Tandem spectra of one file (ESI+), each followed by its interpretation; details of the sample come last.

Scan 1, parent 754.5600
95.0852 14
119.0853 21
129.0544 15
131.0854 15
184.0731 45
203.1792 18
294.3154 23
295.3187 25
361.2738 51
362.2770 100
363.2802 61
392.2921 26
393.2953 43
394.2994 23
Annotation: By mass alone: 131.0854 C10H11+, 129.0544 C6H9O3+, 119.0853 C9H11+, 95.0852 C7H11+. tR 1315 s.

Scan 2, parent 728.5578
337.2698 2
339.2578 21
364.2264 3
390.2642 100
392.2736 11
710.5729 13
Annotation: Likely the lipid PE 36:1 (C41H80NO8P, [M+H-H2O]+). This scan alone may not settle the call. tR 1318 s.
Peaks:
  390.2642 C23H36NO4+

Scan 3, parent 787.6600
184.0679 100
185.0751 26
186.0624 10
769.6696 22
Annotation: Best ion formula, uncertain: C45H90N2O6P+. The selected precursor is its M+2 isotope peak. tR 1337 s.

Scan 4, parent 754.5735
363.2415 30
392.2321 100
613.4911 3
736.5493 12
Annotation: Ion formula C43H81NO7P+; adduct and structure open. This scan alone may not settle the call. tR 1348 s.
Peaks:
  363.2415 C21H33NO4+•

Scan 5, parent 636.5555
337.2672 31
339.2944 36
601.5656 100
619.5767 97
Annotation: Best ion formula, uncertain: C39H74NO5+. This scan alone may not settle the call. Some main peaks are unassigned, so the spectrum may be mixed. tR 1349 s.

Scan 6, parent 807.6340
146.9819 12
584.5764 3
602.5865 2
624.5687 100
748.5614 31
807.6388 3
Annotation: Tentatively the lipid SM 40:2;O2 (C45H89N2O6P, [M+Na]+). tR 1349 s.
Peaks:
  807.6388 precursor
  748.5614 C42H80NNaO6P+ (loss of C3H9N)
  146.9819 C2H5NaO4P+

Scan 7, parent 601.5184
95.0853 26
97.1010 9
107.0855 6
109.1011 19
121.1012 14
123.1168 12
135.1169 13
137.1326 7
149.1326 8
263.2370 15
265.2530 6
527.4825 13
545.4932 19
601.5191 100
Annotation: Best ion formula, uncertain: C39H69O4+. tR 1349 s.
Peaks:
  601.5191 precursor
  545.4932 C36H65O3+ (loss of C3H4O)
  527.4825 C36H63O2+ (loss of C3H6O2)
  265.2530 C18H33O+
  263.2370 C18H31O+
  149.1326 C11H17+
  137.1326 C10H17+
  135.1169 C10H15+
  123.1168 C9H15+
  121.1012 C9H13+
  109.1011 C8H13+
  107.0855 C8H11+
  97.1010 C7H13+
  95.0853 C7H11+

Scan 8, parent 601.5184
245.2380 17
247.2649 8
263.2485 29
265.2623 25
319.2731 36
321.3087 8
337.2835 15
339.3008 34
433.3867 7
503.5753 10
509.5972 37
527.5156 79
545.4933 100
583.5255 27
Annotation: Best ion formula, uncertain: C39H69O4+. This scan alone may not settle the call. tR 1350 s.

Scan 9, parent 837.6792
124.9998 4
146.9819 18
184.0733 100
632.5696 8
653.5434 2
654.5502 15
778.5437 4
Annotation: Likely the lipid SM 44:4;O2 (C49H93N2O6P, [M+H]+). tR 1350 s.
Peaks:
  184.0733 C5H15NO4P+
  124.9998 C2H6O4P+

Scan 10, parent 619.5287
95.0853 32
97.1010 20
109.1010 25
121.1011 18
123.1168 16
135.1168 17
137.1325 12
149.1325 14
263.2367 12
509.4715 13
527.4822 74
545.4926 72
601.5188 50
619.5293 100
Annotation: C39H71O5+; most likely C39H70O5 as [M+H]+. No structure assigned. tR 1354 s.
Peaks:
  619.5293 precursor
  601.5188 C39H69O4+ (loss of H2O)
  545.4926 C36H65O3+ (loss of C3H6O2)
  527.4822 C36H63O2+ (loss of C3H8O3)
  509.4715 C36H61O+
  263.2367 C18H31O+
  149.1325 C11H17+
  137.1325 C10H17+
  135.1168 C10H15+
  123.1168 C9H15+
  121.1011 C9H13+
  109.1010 C8H13+
  97.1010 C7H13+
  95.0853 C7H11+

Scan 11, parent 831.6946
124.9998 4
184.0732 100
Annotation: C47H96N2O7P+; most likely C47H95N2O7P as [M+H]+. No structure assigned. tR 1356 s.
Peaks:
  184.0732 C5H15NO4P+
  124.9998 C2H6O4P+

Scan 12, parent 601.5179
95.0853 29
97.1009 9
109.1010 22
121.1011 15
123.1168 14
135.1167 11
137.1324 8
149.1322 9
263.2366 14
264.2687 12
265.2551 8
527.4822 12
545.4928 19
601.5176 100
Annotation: C39H69O4+; most likely C39H70O5 as [M+H-H2O]+. No structure assigned. tR 1360 s.
Peaks:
  601.5176 precursor
  545.4928 C36H65O3+ (loss of C3H4O)
  527.4822 C36H63O2+ (loss of C3H6O2)
  263.2366 C18H31O+
  149.1322 C11H17+
  137.1324 C10H17+
  135.1167 C10H15+
  123.1168 C9H15+
  121.1011 C9H13+
  109.1010 C8H13+
  97.1009 C7H13+
  95.0853 C7H11+

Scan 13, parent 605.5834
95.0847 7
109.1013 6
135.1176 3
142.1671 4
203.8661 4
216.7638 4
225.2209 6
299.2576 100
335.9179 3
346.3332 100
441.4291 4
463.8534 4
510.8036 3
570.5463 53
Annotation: Likely inorganic or metal-containing ion. This scan alone may not settle the call. tR 1361 s.

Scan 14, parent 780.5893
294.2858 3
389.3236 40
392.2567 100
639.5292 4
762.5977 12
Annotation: Best ion formula, uncertain: C45H83NO7P+. This scan alone may not settle the call. tR 1367 s.

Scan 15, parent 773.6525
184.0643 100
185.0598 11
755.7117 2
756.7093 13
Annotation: Tentatively the lipid SM 39:1;O2 (C44H89N2O6P, [M+H]+). Another ion of the same compound would help confirm this. tR 1373 s.
Peaks:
  185.0598 C12H9O2+

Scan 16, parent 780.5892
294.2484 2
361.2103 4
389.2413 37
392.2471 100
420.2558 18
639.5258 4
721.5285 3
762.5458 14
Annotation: Best ion formula, uncertain: C45H83NO7P+. This scan alone may not settle the call. tR 1376 s.
Peaks:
  392.2471 C23H37O3P+•

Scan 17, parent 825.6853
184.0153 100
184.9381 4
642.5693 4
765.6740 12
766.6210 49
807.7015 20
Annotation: Likely the lipid SM 43:3;O2 (C48H93N2O6P, [M+H]+). This scan alone may not settle the call. tR 1376 s.
Peaks:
  766.6210 C46H87O6P+•
  184.0153 C7H7NO3P+

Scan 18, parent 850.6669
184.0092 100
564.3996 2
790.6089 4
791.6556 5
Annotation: Best ion formula, uncertain: C50H93NO7P+. This scan alone may not settle the call. Some main peaks are unassigned, so the spectrum may be mixed. tR 1379 s.

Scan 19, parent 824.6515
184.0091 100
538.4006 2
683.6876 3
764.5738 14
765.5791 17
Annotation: Best ion formula, uncertain: C48H91NO7P+. This scan alone may not settle the call. Some main peaks are unassigned, so the spectrum may be mixed. tR 1384 s.

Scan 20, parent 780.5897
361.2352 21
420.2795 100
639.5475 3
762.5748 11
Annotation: Tentatively the lipid PE 40:3 (C45H84NO8P, [M+H-H2O]+). This scan alone may not settle the call. tR 1386 s.

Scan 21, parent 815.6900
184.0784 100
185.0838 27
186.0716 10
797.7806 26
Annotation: Best ion formula, uncertain: C47H94N2O6P+. The selected precursor is its M+2 isotope peak. tR 1400 s.

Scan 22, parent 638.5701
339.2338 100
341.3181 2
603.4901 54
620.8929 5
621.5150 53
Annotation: Best ion formula, uncertain: C39H76NO5+. This scan alone may not settle the call. Some main peaks are unassigned, so the spectrum may be mixed. tR 1402 s.

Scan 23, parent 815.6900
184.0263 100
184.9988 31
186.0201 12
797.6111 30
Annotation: Best ion formula, uncertain: C47H94N2O6P+. The selected precursor is its M+2 isotope peak. tR 1409 s.

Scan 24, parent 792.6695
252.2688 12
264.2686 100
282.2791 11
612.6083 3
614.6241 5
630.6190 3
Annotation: Likely the lipid HexCer 42:2;O2 (C48H91NO8, [M+H-H2O]+). tR 1409 s.
Peaks:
  614.6241 C42H80NO+
  282.2791 C18H36NO+
  264.2686 C18H34N+
  252.2688 C17H34N+

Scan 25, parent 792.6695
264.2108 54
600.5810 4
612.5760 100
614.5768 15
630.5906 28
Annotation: Ion formula C48H90NO7+; adduct and structure open. This scan alone may not settle the call. tR 1409 s.

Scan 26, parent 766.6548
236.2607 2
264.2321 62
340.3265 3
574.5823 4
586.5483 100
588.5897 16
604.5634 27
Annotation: C46H88NO7+; most likely C46H89NO8 as [M+H-H2O]+. No structure assigned. This scan alone may not settle the call. tR 1413 s.
Peaks:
  586.5483 C43H70+•
  264.2321 C17H30NO+

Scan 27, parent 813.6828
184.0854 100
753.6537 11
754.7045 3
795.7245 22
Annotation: Best ion formula, uncertain: C47H94N2O6P+. tR 1418 s.
Peaks:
  753.6537 C46H90O5P+ (loss of CH4N2O)

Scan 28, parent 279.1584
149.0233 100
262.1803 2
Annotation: C16H23O4+; most likely C16H22O4 as [M+H]+. No structure assigned. tR 1419 s.
Peaks:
  149.0233 C8H5O3+
Ranked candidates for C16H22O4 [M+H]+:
  Dibutyl phthalate, CCCCOC(=O)c1ccccc1C(=O)OCCCC: 0.27
  Diisobutyl phthalate, CC(C)COC(=O)c1ccccc1C(=O)OCC(C)C: 0.07
  Octyl hydrogen phthalate, CCCCCCCCOC(=O)c1ccccc1C(=O)O: 0.07
  none of these: 0.59

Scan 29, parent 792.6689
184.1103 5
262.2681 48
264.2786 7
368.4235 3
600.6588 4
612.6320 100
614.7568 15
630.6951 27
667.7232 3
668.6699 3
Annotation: Ion formula C48H90NO7+; adduct and structure open. This scan alone may not settle the call. tR 1422 s.

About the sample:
Species: Homo sapiens
Mass spectrometer: LTQ Velos ETD
Preparation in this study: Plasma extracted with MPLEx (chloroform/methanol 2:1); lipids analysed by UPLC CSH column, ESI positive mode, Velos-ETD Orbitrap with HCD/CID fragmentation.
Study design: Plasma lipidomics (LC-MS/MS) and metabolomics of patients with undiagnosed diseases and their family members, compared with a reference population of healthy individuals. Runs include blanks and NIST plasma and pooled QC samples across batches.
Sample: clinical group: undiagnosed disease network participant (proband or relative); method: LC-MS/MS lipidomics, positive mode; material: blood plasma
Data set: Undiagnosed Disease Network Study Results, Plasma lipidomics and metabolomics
